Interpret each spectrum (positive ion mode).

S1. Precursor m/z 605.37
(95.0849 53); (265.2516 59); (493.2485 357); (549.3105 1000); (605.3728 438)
By mass alone: 95.0849 C7H11+. Formula: undetermined. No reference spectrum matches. It comes off at 3236 s.

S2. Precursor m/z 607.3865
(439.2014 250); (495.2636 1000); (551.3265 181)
Formula: undetermined. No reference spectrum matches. It comes off at 3161 s.

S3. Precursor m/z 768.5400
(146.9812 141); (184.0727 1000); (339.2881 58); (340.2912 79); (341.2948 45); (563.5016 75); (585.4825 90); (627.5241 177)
Best ion formula, uncertain: C43H77NO8P+. What was isolated is the M+2 isotope of that ion. Confidence 0.63. It comes off at 3254 s.

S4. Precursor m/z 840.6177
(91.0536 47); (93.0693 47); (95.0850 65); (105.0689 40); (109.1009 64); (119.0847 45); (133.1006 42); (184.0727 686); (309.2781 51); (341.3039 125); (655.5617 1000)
By mass alone: 109.1009 C8H13+, 95.0850 C7H11+. Formula: undetermined. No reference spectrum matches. It comes off at 3194 s.

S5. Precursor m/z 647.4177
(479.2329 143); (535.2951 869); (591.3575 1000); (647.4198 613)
Formula: undetermined. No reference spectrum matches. It comes off at 3160 s.

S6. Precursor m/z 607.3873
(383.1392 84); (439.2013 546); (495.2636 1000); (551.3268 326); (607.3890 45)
Formula: undetermined. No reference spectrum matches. It comes off at 3267 s.

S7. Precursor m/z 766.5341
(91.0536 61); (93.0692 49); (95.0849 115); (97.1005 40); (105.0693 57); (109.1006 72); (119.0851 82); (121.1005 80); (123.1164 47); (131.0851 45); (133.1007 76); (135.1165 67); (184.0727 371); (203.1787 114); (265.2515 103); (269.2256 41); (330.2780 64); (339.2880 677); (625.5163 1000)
By mass alone: 135.1165 C10H15+, 133.1007 C10H13+, 121.1005 C9H13+, 119.0851 C9H11+, 109.1006 C8H13+, 105.0693 C8H9+, 95.0849 C7H11+, 91.0536 C7H7+. Formula: undetermined. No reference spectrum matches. It comes off at 3256 s.

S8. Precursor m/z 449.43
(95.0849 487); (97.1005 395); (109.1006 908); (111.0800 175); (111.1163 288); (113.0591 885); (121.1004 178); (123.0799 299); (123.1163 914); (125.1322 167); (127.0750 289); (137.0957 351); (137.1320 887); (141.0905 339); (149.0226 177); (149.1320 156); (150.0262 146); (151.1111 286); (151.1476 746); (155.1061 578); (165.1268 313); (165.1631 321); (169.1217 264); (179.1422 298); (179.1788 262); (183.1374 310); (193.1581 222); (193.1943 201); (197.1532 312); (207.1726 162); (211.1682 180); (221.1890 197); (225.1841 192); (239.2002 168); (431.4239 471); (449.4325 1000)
By mass alone: 169.1217 C10H17O2+, 165.1631 C12H21+, 165.1268 C11H17O+, 155.1061 C9H15O2+, 151.1476 C11H19+, 151.1111 C10H15O+, 149.1320 C11H17+, 141.0905 C8H13O2+, 137.1320 C10H17+, 137.0957 C9H13O+, 127.0750 C7H11O2+, 125.1322 C9H17+, 123.1163 C9H15+, 123.0799 C8H11O+, 121.1004 C9H13+, 111.1163 C8H15+, 111.0800 C7H11O+, 109.1006 C8H13+, 97.1005 C7H13+, 95.0849 C7H11+. Formula: undetermined. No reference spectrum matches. It comes off at 3291 s.

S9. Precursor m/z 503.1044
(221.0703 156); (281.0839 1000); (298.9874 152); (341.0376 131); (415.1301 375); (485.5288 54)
Likely siloxane background ion. This scan alone may not settle the call. Confidence 0.93. It comes off at 3341 s.

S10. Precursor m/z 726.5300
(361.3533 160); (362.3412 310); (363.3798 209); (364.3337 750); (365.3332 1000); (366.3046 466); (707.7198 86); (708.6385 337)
Best ion formula, uncertain: C41H75NO7P+. What was isolated is the M+2 isotope of that ion. Confidence 0.51. It comes off at 3332 s.

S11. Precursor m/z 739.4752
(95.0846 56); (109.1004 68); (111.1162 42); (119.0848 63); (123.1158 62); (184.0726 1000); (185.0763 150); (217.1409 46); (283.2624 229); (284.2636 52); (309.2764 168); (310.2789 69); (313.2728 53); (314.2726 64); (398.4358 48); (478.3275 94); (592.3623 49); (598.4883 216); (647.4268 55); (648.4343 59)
By mass alone: 123.1158 C9H15+, 119.0848 C9H11+, 109.1004 C8H13+, 95.0846 C7H11+. Formula: undetermined. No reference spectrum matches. It comes off at 3117 s.

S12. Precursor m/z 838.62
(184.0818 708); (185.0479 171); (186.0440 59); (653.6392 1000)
Best ion formula, uncertain: C48H87NO8P+. What was isolated is the M+2 isotope of that ion. It comes off at 3368 s.

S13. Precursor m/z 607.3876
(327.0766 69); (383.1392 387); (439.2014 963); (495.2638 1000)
Formula: undetermined. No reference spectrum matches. It comes off at 3333 s.

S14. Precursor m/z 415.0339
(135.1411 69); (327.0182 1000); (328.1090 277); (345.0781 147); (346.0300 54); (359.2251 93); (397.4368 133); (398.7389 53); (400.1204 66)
Likely inorganic or metal-containing ion. This scan alone may not settle the call. Confidence 0.78. It comes off at 3337 s.

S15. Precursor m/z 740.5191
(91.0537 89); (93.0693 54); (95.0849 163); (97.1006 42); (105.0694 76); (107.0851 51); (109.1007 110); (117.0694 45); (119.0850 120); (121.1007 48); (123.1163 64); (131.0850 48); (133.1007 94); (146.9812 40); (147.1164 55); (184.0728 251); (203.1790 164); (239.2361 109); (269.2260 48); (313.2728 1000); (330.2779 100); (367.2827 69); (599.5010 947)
By mass alone: 147.1164 C11H15+, 133.1007 C10H13+, 123.1163 C9H15+, 119.0850 C9H11+, 109.1007 C8H13+, 107.0851 C8H11+, 105.0694 C8H9+, 95.0849 C7H11+, 93.0693 C7H9+, 91.0537 C7H7+. Formula: undetermined. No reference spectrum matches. It comes off at 3274 s.

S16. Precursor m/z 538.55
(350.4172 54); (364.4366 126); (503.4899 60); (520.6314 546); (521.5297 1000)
Likely inorganic or metal-containing ion. Confidence 0.80. It comes off at 3276 s.

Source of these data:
Organism or sample type: Homo sapiens
Acquired on: LTQ Orbitrap Velos
This injection: material: primary human microvascular endothelial cells; method: lipidomics, positive mode, HSS T3 column, LTQ Orbitrap Velos; time: 24 h; treatment: mock infection; extract: MPLEx chloroform phase (lipids)
Data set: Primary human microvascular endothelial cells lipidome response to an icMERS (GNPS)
